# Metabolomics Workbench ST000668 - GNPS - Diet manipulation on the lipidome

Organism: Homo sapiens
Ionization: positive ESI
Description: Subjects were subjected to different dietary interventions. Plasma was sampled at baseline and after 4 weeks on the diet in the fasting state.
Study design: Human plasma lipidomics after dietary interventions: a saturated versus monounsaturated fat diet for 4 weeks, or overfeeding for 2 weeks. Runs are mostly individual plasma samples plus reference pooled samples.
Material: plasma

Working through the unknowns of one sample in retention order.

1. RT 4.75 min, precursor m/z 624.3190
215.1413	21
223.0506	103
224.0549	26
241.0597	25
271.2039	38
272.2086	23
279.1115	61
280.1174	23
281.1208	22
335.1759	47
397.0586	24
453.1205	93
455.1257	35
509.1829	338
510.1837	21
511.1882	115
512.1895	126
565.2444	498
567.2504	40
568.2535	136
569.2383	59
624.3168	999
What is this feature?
Mass differences fit C4H8 to 568.2535, C3H9N to 565.2444. Ranked ion formulas (unconfirmed): C32H50NO9S+ (83% of fragment height).

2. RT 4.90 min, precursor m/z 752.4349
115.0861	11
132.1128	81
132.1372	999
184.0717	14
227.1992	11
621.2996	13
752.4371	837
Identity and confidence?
Fragments with one fitting formula: 132.1372 C7H18NO+, 132.1128 C5H14N3O+.

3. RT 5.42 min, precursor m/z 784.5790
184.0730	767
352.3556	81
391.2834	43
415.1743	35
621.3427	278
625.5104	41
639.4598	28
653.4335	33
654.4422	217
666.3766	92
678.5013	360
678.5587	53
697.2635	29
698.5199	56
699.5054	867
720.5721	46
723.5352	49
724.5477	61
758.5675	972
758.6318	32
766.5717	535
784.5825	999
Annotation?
Tentative composition C44H83NO8P+. A better scan would help confirm this.
Peaks: 784.5825 = precursor; 766.5717 = C44H81NO7P+ (H2O lost); 758.5675 = C42H81NO8P+ (C2H2 lost); 699.5054 = C43H72O5P+ (CH11NO3 lost); 678.5587 = C41H77NO4P+; 678.5013 = C36H73NO8P+; 391.2834 = C24H39O4+; 352.3556 = C23H46NO+; 184.0730 = C5H15NO4P+

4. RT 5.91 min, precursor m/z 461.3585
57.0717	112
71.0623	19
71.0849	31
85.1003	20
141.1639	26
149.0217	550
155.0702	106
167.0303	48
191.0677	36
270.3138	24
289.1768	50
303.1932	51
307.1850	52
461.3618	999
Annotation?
Fragments with one fitting formula: 155.0702 C8H11O3+, 71.0849 C5H11+.

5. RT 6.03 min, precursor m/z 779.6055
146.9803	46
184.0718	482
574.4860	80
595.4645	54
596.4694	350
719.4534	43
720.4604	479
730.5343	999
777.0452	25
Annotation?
Tentative composition C45H84N2O6P+. A better scan would help confirm this.

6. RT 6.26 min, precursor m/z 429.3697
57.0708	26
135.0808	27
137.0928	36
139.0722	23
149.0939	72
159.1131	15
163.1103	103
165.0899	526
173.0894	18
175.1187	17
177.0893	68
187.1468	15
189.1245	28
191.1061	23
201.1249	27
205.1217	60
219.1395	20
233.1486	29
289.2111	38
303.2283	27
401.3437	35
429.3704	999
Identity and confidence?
Tentative composition C29H49O2+. A better scan would help confirm this.
Peaks: 429.3704 = precursor; 205.1217 = C13H17O2+; 191.1061 = C12H15O2+; 177.0893 = C11H13O2+; 165.0899 = C10H13O2+; 163.1103 = C11H15O+; 135.0808 = C9H11O+

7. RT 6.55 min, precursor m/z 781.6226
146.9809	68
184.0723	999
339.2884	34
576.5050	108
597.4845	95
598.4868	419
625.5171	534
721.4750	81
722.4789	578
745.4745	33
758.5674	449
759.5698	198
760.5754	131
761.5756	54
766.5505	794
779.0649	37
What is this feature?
Ion C45H86N2O6P+, likely [M+H]+ of C45H85N2O6P; structure open.

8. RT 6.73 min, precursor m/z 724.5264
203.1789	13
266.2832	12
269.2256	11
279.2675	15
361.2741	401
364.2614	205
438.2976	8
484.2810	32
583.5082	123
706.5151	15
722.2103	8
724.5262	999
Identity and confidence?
Tentatively the lipid PE O-36:5 (C41H74NO7P, [M+H]+).
Peaks: 724.5262 = precursor; 583.5082 = C39H67O3+; 484.2810 = C25H43NO6P+; 361.2741 = C23H37O3+

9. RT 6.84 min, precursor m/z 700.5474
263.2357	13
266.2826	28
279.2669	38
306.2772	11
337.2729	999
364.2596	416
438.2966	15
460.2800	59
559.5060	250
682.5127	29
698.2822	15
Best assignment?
Ranked ion formulas (unconfirmed): C43H74NO6+ (96% of fragment height).

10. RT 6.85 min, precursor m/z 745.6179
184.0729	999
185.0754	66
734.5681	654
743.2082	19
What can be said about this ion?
Probably SM 37:1;O2, C42H85N2O6P, as [M+H]+.
Peaks: 184.0729 = C5H15NO4P+

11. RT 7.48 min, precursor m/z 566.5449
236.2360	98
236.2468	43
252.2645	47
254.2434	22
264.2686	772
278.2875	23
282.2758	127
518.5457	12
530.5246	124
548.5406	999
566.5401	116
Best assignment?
Tentatively the lipid Cer 36:1;O2 (C36H71NO3, [M+H]+).
Peaks: 548.5406 = C36H70NO2+ (H2O lost); 530.5246 = C36H68NO+ (2 H2O lost); 264.2686 = C18H34N+; 236.2360 = C16H30N+

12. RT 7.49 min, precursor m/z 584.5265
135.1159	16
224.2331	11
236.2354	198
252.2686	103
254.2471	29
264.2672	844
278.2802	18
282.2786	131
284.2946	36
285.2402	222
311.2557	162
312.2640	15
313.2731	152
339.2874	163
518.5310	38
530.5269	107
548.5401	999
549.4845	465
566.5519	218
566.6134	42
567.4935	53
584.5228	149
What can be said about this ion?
Tentative composition C35H70NO5+. A better scan would help confirm this.
Peaks: 584.5228 = precursor; 567.4935 = C35H67O5+ (NH3 lost); 549.4845 = C35H65O4+ (H2O + NH3 lost); 339.2874 = C21H39O3+; 313.2731 = C19H37O3+; 311.2557 = C19H35O3+; 285.2402 = C17H33O3+; 282.2786 = C18H36NO+; 264.2672 = C18H34N+; 252.2686 = C17H34N+; 236.2354 = C16H30N+

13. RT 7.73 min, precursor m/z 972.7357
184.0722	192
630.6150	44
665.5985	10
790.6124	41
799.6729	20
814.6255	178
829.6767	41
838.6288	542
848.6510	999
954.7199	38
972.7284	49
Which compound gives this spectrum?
Probably Hex2Cer 42:2;O2, C54H101NO13, as [M+H]+.
Peaks: 972.7284 = precursor; 838.6288 = C52H86O8+•; 829.6767 = C48H93O10+; 814.6255 = C42H88NO13+; 630.6150 = C42H80NO2+; 184.0722 = C9H12O4+•

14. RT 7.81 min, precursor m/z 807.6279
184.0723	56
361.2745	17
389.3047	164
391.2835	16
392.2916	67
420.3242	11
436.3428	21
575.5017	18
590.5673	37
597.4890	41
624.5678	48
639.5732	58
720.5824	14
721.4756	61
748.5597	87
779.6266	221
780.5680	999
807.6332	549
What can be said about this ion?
Tentative composition C45H89N2NaO6P+. A better scan would help confirm this.

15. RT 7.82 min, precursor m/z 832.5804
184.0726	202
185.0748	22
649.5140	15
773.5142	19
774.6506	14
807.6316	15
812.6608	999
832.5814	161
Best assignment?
Tentative composition C46H84NNaO8P+. Another ion of the same compound would help confirm this. Some main peaks are unassigned, so the spectrum may be mixed.
